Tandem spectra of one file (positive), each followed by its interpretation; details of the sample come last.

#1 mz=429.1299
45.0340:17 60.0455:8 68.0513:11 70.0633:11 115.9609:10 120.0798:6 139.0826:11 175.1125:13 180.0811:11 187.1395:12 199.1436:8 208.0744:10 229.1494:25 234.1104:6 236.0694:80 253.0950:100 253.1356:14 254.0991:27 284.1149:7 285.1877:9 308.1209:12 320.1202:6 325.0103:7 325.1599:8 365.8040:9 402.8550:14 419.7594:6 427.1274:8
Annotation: By mass alone: 60.0455 C2H6NO+, 45.0340 C2H5O+. Candidate ion formulas, none certain: C22H25N2O3S2+, score 0.09.

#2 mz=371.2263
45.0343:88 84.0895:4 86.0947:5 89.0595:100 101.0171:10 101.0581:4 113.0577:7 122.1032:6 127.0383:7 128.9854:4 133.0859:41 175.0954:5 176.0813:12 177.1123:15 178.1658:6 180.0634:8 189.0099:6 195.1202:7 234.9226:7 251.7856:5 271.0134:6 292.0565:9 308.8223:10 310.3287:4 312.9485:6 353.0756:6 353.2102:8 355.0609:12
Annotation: Tentative composition C16H35O9+. (p = 0.54).
Assigned peaks: 45.0343: C2H5O+; 89.0595: C4H9O2+; 127.0383: C6H7O3+; 133.0859: C6H13O3+; 175.0954: C8H15O4+; 177.1123: C8H17O4+

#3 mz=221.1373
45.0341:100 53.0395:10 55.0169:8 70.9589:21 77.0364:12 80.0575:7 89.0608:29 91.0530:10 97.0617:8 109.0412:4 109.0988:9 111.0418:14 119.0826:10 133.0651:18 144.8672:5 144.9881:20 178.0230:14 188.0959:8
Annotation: By mass alone: 53.0395 C4H5+, 45.0341 C2H5O+. Candidate ion formulas, none certain: C10H21O5+, score 0.26.

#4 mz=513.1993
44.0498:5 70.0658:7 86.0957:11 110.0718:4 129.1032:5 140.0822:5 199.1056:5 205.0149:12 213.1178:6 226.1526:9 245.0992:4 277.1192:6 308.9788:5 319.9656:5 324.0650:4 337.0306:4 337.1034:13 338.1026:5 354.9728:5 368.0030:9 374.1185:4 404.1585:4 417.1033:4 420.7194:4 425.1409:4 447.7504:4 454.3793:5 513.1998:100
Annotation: By mass alone: 129.1032 C6H13N2O+, 86.0957 C5H12N+, 70.0658 C4H8N+, 44.0498 C2H6N+. Often a marker: 86.0957 (leucine or isoleucine immonium), 70.0658 (proline immonium); isomers are possible.

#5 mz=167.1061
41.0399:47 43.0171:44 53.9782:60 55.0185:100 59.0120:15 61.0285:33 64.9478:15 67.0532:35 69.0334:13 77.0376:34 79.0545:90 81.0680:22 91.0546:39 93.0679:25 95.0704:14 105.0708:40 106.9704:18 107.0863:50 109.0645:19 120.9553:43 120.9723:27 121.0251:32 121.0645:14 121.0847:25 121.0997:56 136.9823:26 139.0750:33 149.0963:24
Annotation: C10H15O2+; most likely C10H14O2 as [M+H]+. No structure assigned. (p = 0.89).
Assigned peaks: 43.0171: C2H3O+; 55.0185: C3H3O+; 59.0120: C2H3O2+; 61.0285: C2H5O2+; 67.0532: C5H7+; 69.0334: C4H5O+; 77.0376: C6H5+; 79.0545: C6H7+; 91.0546: C7H7+; 105.0708: C8H9+; 107.0863: C8H11+; 109.0645: C7H9O+; 121.0645: C8H9O+; 121.0997: C9H13+; 139.0750: C8H11O2+; 149.0963: C10H13O+
Possible structures for C10H14O2 [M+H]+ (probability): Nepetalactone, CC1=COC(=O)C2C(C)CCC12, p=0.09; C=C(C)C1CC(=O)C2(C)OC2C1, p=0.05; Wine lactone, CC1=CC2OC(=O)C(C)C2CC1, p=0.04; none of these, p=0.82

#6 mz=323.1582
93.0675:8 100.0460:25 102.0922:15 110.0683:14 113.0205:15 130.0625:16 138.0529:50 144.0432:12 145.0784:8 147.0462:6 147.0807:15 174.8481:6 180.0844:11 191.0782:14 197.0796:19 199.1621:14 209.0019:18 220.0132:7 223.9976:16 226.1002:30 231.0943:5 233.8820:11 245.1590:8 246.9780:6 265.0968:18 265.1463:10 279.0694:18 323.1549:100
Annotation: By mass alone: 102.0922 C5H12NO+.

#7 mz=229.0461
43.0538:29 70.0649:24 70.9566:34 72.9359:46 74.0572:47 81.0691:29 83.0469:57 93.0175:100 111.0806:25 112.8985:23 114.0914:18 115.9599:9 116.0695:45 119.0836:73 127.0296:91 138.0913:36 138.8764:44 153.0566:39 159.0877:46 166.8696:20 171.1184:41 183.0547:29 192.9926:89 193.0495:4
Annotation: By mass alone: 70.0649 C4H8N+, 43.0538 C3H7+. Often a marker: 70.0649 (proline immonium); isomers are possible.

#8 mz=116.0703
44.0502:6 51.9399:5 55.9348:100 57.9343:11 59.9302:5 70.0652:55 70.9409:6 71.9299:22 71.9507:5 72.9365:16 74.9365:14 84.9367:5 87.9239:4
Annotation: Ion formula C5H10NO2+; adduct and structure open. Much of the strong signal is not assigned to this ion.

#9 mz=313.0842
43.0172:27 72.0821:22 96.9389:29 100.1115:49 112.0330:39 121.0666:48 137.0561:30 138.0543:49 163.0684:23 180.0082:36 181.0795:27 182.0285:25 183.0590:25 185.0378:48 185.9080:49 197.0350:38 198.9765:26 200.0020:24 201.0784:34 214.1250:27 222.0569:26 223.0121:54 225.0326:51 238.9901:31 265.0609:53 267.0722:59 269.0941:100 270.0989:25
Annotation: Mass differences fit CO2 to 269.0941. By mass alone: 100.1115 C6H14N+, 43.0172 C2H3O+.

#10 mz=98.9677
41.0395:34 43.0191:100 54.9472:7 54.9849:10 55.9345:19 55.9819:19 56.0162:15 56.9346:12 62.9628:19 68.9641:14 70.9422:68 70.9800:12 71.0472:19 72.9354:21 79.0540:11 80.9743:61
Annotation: No annotation.

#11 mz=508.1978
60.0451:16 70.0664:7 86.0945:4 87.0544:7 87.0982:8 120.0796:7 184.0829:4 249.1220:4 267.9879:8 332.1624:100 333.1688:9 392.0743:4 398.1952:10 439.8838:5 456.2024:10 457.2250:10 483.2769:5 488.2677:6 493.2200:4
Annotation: By mass alone: 87.0544 C3H7N2O+, 60.0451 C2H6NO+.

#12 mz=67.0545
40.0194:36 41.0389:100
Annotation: Ion formula C5H7+; adduct and structure open. Possibly formed in the source. (p = 0.98).
Assigned peaks: 41.0389: C3H5+

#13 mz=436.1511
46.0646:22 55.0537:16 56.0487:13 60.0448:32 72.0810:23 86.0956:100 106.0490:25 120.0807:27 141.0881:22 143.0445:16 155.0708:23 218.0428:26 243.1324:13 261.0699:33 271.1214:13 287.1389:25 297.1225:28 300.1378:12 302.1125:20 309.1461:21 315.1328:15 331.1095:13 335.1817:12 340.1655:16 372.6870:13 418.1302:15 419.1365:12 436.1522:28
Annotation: By mass alone: 120.0807 C8H10N+, 106.0490 C3H8NO3+, 86.0956 C5H12N+, 72.0810 C4H10N+, 60.0448 C2H6NO+, 56.0487 C3H6N+, 55.0537 C4H7+, 46.0646 C2H8N+. Often a marker: 120.0807 (phenylalanine immonium), 86.0956 (leucine or isoleucine immonium); isomers are possible.

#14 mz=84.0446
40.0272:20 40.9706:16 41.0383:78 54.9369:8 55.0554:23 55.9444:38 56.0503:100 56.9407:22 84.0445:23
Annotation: Mass differences fit CO to 56.0503, HNCO to 41.0383. By mass alone: 56.0503 C3H6N+, 41.0383 C3H5+.

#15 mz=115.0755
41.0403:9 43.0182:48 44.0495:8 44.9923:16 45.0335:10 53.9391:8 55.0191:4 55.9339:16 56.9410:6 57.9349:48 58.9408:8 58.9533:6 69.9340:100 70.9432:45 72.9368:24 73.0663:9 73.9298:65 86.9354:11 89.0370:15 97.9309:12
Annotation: By mass alone: 45.0335 C2H5O+, 44.0495 C2H6N+, 43.0182 C2H3O+.

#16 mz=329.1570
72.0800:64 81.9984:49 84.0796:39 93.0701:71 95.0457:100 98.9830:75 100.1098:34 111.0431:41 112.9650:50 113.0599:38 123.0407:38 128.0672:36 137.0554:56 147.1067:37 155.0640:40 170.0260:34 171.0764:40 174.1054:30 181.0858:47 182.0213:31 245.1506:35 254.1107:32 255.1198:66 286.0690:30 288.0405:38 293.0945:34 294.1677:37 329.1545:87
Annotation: By mass alone: 93.0701 C7H9+, 84.0796 C5H10N+, 72.0800 C4H10N+. Often a marker: 84.0796 (lysine or pipecolate immonium); isomers are possible.

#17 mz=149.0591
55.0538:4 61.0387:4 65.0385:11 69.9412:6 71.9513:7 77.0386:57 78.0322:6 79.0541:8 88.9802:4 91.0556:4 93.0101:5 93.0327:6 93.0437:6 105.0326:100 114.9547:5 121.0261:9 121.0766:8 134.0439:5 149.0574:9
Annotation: Candidate ion formulas, none certain: C9H9O2+, score 0.77. Under C9H9O2+: fragment formulas: 105.0326 C7H5O+, 93.0327 C6H5O+, 79.0541 C6H7+, 77.0386 C6H5+, 65.0385 C5H5+. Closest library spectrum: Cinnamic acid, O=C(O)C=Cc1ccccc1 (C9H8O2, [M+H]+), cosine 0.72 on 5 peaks; too weak to name it.

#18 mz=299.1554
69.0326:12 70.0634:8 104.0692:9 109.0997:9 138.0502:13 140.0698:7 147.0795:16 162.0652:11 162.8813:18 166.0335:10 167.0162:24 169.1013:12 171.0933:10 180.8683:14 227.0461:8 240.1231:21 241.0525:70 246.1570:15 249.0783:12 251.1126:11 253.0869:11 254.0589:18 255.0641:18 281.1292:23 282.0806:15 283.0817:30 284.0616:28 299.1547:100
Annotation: By mass alone: 169.1013 C13H13+, 104.0692 C4H10NO2+.

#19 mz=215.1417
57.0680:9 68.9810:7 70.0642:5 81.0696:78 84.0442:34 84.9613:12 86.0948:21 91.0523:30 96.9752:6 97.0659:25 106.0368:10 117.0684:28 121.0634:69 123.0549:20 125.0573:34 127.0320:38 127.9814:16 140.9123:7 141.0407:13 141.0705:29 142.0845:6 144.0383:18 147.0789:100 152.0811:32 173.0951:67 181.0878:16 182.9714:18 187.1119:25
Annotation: Mass differences fit C3H6 to 173.0951, C5H8 to 147.0789. By mass alone: 141.0705 C11H9+, 81.0696 C6H9+.

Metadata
Source: Homo sapiens
Mass spectrometer: 6545 Q-TOF LC/MS
Title: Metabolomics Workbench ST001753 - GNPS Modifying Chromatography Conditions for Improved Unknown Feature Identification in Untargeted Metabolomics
